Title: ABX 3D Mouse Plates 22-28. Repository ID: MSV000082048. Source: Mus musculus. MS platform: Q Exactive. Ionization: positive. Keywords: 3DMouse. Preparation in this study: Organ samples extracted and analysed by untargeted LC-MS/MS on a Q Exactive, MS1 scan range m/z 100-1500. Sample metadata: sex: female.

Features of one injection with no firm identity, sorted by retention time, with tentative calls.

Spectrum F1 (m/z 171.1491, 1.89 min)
{55.0547, 62} <C4H7+>
{72.0447, 646} <C3H6NO+ loss of C6H13N>
{83.0855, 119} <C6H11+ loss of C3H8N2O>
{89.0710, 900} <C3H9N2O+ loss of C6H10>
{89.9399, 49}
{125.9608, 37}
{130.9663, 132}
{141.9698, 42}
{147.9690, 30}
{148.9769, 234}
{165.9797, 40}
{171.1490, 1000} <C9H19N2O+ precursor>
Annotation: Likely formula C9H18N2O ([M+H]+, ion C9H19N2O+).
Possible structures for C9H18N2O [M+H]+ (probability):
3-Cyclohexyl-1,1-dimethylurea, CN(C)C(=O)NC1CCCCC1 (0.14)
something else (0.86)

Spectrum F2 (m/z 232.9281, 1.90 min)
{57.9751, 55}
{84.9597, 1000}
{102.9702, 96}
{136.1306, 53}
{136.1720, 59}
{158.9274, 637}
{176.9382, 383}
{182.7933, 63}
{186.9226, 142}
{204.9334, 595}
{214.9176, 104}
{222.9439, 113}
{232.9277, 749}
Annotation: Likely inorganic or metal-containing ion.

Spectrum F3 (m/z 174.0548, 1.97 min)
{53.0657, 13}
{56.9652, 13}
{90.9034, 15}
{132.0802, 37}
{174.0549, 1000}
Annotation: Best ion formula, uncertain: C10H8NO2+.

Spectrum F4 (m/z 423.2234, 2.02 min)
{84.0808, 251} <C5H10N+>
{129.1021, 1000} <C6H13N2O+>
{222.1233, 53} <C11H16N3O2+>
{240.1341, 242} <C11H18N3O3+>
{405.2148, 58}
Annotation: Likely Glu-Lys-Phe, NCCCCC(NC(=O)C(N)CCC(=O)O)C(=O)NC(Cc1ccccc1)C(=O)O or a close isomer (C20H30N4O6, [M+H]+). Likely class: Polypeptides.
Possible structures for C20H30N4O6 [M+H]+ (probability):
Glu-Lys-Phe, NCCCCC(NC(=O)C(N)CCC(=O)O)C(=O)NC(Cc1ccccc1)C(=O)O (0.74)
something else (0.26)

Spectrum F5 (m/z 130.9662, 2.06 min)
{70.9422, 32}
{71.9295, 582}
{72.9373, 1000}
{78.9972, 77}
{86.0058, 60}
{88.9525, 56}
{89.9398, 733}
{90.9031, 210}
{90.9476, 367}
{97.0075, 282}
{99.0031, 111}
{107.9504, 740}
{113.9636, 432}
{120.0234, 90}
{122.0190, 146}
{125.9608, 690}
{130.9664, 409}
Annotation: Probably not a sample metabolite as such: iron adduct ion, FeC2H5NO2+.

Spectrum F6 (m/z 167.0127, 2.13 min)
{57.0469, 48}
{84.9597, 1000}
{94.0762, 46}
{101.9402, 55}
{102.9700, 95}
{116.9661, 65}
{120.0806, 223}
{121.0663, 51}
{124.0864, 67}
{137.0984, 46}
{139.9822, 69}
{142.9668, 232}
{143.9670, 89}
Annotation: Probably not a sample metabolite as such: calcium adduct ion, CaC5H7N2O2+.

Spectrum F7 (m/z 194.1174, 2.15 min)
{58.0655, 182} <C3H8N+>
{107.0492, 30} <C7H7O+ loss of C4H9NO>
{135.0438, 603} <C8H7O2+ loss of C3H9N>
{136.0474, 32}
{194.1175, 1000} <C11H16NO2+ precursor>
Annotation: Tentatively (4-carboxyphenyl)methyl-trimethylazanium, C[N+](C)(C)Cc1ccc(C(=O)O)cc1 (C11H16NO2, [M]+).
Possible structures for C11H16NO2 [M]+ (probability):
(4-carboxyphenyl)methyl-trimethylazanium, C[N+](C)(C)Cc1ccc(C(=O)O)cc1 (0.58)
(3-carboxyphenyl)methyl-trimethylazanium, C[N+](C)(C)Cc1cccc(C(=O)O)c1 (0.06)
something else (0.36)

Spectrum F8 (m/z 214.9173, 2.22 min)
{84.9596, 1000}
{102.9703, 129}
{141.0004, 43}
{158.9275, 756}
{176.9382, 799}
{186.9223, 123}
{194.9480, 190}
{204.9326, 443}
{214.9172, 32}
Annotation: Likely inorganic or metal-containing ion.

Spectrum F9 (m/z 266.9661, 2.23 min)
{68.0131, 31}
{98.9840, 209} <H4O4P+>
{139.1582, 38}
{140.9944, 1000} <C2H6O5P+>
{168.9896, 799} <C3H6O6P+ loss of H3PO4>
{214.2433, 33}
Annotation: Likely 2,3-Bisphosphoglyceric acid, O=C(O)C(COP(=O)(O)O)OP(=O)(O)O (C3H8O10P2, [M+H]+).
Possible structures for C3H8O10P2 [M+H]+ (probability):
2,3-Bisphosphoglyceric acid, O=C(O)C(COP(=O)(O)O)OP(=O)(O)O (0.76)
1,3-Bisphosphoglyceric acid, O=C(OP(=O)(O)O)C(O)COP(=O)(O)O (0.09)
(1,2-dihydroxy-3-oxo-3-phosphonooxypropyl)phosphonic acid, O=C(OP(=O)(O)O)C(O)C(O)P(=O)(O)O (0.03)
something else (0.12)

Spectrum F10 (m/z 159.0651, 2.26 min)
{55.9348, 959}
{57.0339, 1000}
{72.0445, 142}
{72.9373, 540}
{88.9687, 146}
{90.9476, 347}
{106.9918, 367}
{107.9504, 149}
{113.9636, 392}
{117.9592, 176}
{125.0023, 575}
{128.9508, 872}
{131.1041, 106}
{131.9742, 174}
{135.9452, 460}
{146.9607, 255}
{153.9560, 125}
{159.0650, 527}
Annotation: Best ion formula, uncertain: C7H11O4+. This scan alone may not settle the call. Some main peaks are unassigned, so the spectrum may be mixed.

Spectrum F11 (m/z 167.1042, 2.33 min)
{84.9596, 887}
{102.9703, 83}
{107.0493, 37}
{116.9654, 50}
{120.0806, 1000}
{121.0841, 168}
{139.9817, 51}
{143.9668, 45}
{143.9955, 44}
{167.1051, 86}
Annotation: Likely inorganic or metal-containing ion. This scan alone may not settle the call.

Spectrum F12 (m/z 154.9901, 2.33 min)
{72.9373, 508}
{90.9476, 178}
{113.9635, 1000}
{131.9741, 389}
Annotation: Likely inorganic or metal-containing ion.

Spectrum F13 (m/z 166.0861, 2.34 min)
{84.9597, 255}
{120.0806, 1000} <C8H10N+ phenylalanine immonium>
{121.0839, 37}
{124.0867, 32}
{142.9664, 278}
Annotation: Likely Phenylalanine, NC(Cc1ccccc1)C(=O)O (C9H11NO2, [M+H]+). This scan alone may not settle the call.
Possible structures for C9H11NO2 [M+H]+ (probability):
Phenylalanine, NC(Cc1ccccc1)C(=O)O (0.80)
something else (0.20)

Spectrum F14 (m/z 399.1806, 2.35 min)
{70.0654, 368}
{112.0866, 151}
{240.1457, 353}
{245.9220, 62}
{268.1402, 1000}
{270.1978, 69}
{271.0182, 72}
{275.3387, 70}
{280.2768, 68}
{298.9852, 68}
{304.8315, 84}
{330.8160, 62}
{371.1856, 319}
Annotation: Losses from the precursor: CO to 371.1856. Small ions: 112.0866 C5H10N3+, 70.0654 C4H8N+.

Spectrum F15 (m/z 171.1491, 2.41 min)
{72.0446, 563} <C3H6NO+ loss of C6H13N>
{83.0855, 170} <C6H11+ loss of C3H8N2O>
{89.0709, 979} <C3H9N2O+ loss of C6H10>
{89.9396, 115}
{107.9502, 52}
{125.9608, 47}
{130.9665, 227}
{148.9767, 395}
{171.1490, 1000} <C9H19N2O+ precursor>
Annotation: Tentatively 3-Cyclohexyl-1,1-dimethylurea, CN(C)C(=O)NC1CCCCC1 (C9H18N2O, [M+H]+).
Possible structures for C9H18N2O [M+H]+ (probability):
3-Cyclohexyl-1,1-dimethylurea, CN(C)C(=O)NC1CCCCC1 (0.59)
something else (0.41)

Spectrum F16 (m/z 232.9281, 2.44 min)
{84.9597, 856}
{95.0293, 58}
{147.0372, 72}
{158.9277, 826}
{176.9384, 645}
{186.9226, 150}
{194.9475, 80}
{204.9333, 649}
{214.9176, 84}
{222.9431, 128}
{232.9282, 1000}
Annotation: Likely inorganic or metal-containing ion.

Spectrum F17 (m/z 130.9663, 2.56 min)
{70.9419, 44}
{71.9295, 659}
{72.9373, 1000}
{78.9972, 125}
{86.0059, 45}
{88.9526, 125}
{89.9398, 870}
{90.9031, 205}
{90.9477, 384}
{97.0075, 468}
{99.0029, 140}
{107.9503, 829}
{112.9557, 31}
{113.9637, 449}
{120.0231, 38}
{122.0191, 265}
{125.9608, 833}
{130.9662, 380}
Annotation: Probably not a sample metabolite as such: iron adduct ion, FeC2H5NO2+.

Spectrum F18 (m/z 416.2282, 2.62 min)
{81.0700, 73} <C6H9+>
{84.0809, 76} <C5H10N+>
{86.0966, 54} <C5H12N+>
{89.0592, 151} <C4H9O2+>
{123.1167, 506} <C9H15+>
{159.0651, 239} <C7H11O4+>
{169.9131, 37}
{202.1071, 360} <C9H16NO4+>
{216.1224, 1000} <C10H18NO4+>
{217.1255, 65}
{242.1366, 49}
{375.7134, 45}
{408.2900, 45}
{416.2271, 428} <C20H34NO8+ precursor>
Annotation: Likely formula C20H33NO8 ([M+H]+, ion C20H34NO8+).
Possible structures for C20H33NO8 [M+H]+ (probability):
COC(=O)CCC(=O)OCCN1C(C)(C)CC(OC(=O)CCC(=O)O)CC1(C)C (in silico) (0.13)
something else (0.87)

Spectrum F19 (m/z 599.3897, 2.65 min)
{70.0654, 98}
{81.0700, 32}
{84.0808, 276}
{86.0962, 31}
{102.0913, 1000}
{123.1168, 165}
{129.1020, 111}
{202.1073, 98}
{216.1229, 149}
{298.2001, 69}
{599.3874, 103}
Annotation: Tentative formulas, best first: C31H55N2O9+ (score 0.33, explains 91%). Small ions: 129.1020 C6H13N2O+, 123.1168 C9H15+, 102.0913 C5H12NO+, 84.0808 C5H10N+, 70.0654 C4H8N+.

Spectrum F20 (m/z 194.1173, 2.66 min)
{58.0655, 182} <C3H8N+>
{107.0489, 31} <C7H7O+ loss of C4H9NO>
{135.0438, 605} <C8H7O2+ loss of C3H9N>
{136.0475, 24}
{194.1172, 1000} <C11H16NO2+ precursor>
Annotation: Tentatively (4-carboxyphenyl)methyl-trimethylazanium, C[N+](C)(C)Cc1ccc(C(=O)O)cc1 (C11H16NO2, [M]+).
Possible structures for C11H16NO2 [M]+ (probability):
(4-carboxyphenyl)methyl-trimethylazanium, C[N+](C)(C)Cc1ccc(C(=O)O)cc1 (0.58)
(3-carboxyphenyl)methyl-trimethylazanium, C[N+](C)(C)Cc1cccc(C(=O)O)c1 (0.06)
something else (0.36)

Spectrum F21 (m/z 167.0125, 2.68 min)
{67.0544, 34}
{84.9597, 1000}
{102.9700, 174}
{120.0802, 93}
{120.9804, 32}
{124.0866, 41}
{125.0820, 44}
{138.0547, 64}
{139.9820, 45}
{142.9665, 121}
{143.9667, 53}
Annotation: Probably not a sample metabolite as such: calcium adduct ion, CaC5H7N2O2+.

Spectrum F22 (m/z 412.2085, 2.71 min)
{60.0811, 45} <C3H10N+>
{72.0809, 33}
{86.0963, 183} <C5H12N+>
{104.1069, 946} <C5H14NO+>
{124.9993, 35}
{184.0732, 1000} <C5H15NO4P+>
{394.2009, 31}
{412.2103, 193} <C17H35NO8P+ precursor>
Annotation: Tentatively the lipid LPC 9:1;O (C17H34NO8P, [M+H]+).

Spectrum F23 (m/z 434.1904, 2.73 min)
{72.0808, 33}
{86.0965, 167} <C5H12N+>
{104.1068, 1000} <C5H14NO+>
{110.0710, 36}
{146.9816, 117} <C2H5NaO4P+>
{251.1251, 37}
{375.1177, 521} <C14H25NaO8P+ loss of C3H9N>
{434.1892, 45} <C17H34NNaO8P+ precursor>
Annotation: Tentatively the lipid LPC 9:1;O (C17H34NO8P, [M+Na]+).

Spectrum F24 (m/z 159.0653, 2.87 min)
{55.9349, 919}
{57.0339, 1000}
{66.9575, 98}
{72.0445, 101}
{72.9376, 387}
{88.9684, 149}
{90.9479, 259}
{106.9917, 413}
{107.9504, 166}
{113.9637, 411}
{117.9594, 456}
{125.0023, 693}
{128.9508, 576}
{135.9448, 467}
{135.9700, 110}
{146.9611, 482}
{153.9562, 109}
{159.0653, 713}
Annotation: Best ion formula, uncertain: C7H11O4+. Some main peaks are unassigned, so the spectrum may be mixed.

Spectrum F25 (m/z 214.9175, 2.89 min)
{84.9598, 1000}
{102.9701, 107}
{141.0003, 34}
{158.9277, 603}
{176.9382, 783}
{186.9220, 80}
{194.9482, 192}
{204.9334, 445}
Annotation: Likely inorganic or metal-containing ion.
